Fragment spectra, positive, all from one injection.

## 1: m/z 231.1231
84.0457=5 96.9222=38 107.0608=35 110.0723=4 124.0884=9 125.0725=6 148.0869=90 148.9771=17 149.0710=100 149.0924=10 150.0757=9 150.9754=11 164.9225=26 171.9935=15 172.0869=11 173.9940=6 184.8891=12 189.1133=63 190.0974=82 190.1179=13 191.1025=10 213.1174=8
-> Formula candidates: C12H15N4O+ 0.84. The first would be C12H14N4O as [M+H]+. Assuming C12H15N4O+: peaks explained: 190.0974 C10H12N3O+, 189.1133 C10H13N4+, 172.0869 C10H10N3+, 149.0710 C8H9N2O+, 148.0869 C8H10N3+, 107.0608 C6H7N2+. Mass differences fit C2H2O to 189.1133. RT = 7.8 min

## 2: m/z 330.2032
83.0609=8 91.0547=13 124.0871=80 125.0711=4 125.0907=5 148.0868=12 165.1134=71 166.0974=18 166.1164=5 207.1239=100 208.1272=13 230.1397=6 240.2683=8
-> Low-mass fragments fit 166.0974 C8H12N3O+, 124.0871 C6H10N3+, 91.0547 C7H7+, 83.0609 C4H7N2+. RT = 7.8 min

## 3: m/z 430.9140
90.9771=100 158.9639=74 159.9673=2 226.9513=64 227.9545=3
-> Probably not a sample metabolite as such: salt cluster ion, C6H6O12Na7+. RT = 7.7 min

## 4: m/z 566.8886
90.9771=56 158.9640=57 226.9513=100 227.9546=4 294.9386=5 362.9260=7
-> Likely inorganic or metal-containing ion. RT = 7.8 min

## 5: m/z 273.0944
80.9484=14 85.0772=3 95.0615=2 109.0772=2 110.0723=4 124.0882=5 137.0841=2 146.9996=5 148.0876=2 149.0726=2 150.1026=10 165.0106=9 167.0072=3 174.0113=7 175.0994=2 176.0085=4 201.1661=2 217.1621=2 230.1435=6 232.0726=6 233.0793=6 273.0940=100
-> Low-mass fragments fit 150.1026 C8H12N3+. RT = 7.7 min

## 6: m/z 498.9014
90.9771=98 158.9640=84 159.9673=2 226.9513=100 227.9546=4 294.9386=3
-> Probably not a sample metabolite as such: salt cluster ion, C7H3O10F6Na6+. RT = 7.8 min

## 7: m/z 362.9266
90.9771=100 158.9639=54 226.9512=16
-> Probably not a sample metabolite as such: salt cluster ion, C5H5O10Na6+. RT = 7.7 min

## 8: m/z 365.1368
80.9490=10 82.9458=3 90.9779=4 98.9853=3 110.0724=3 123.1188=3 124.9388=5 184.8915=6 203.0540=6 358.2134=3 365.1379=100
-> Ion formula probably C20H22NaO5+. A better scan would help confirm this. RT = 7.7 min

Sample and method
Listed for the study as a whole: Homo sapiens, environmental samples
Mass spectrometer: Orbitrap (Q-Exactive)
Preparation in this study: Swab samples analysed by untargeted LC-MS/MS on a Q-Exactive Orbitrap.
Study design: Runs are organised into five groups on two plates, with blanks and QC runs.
Material: swab
